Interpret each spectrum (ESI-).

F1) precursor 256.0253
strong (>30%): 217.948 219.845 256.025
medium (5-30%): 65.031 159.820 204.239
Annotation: Reads as inorganic or metal-containing ion. Retention 18.0 min.

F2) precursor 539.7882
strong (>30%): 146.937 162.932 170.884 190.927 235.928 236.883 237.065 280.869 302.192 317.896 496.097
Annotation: Reads as inorganic or metal-containing ion. Retention 18.1 min.

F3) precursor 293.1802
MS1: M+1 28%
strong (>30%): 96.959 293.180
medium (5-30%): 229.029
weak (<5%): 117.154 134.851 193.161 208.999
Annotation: C14H29O4S-; most likely C14H30O4S as [M-H]-. No structure assigned. Retention 18.7 min.

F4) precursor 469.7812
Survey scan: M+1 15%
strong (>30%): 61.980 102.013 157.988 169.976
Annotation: Reads as inorganic or metal-containing ion. Retention 18.8 min.

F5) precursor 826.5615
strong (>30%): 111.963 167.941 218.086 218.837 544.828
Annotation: Tentative composition C45H81NO10P-. Some main peaks are unassigned, so the spectrum may be mixed. Retention 18.8 min.

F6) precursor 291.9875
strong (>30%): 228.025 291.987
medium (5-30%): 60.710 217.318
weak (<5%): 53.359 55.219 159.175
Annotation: Tentative composition C8H4F6NO2S-. This scan alone may not settle the call. Retention 19.6 min.
Peak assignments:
  228.025: C8H4F6N- (O2S lost)
  291.987: precursor

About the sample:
Sample origin: Mus musculus
Acquired on: Thermo Q Exactive HF-X Orbitrap
Preparation in this study: Flash-frozen liver crushed, extracted with water/methanol/MTBE with EquiSplash internal standard, reconstituted in IPA; RP C18 BEH LC, positive/negative switching, top 5 DDA on Q Exactive.
This injection: genotype: wild type; extract: water/methanol/MTBE liquid-liquid partition; material: liver; method: reversed phase C18 lipidomics, positive/negative switching; strain: C57BL/6J
Dataset: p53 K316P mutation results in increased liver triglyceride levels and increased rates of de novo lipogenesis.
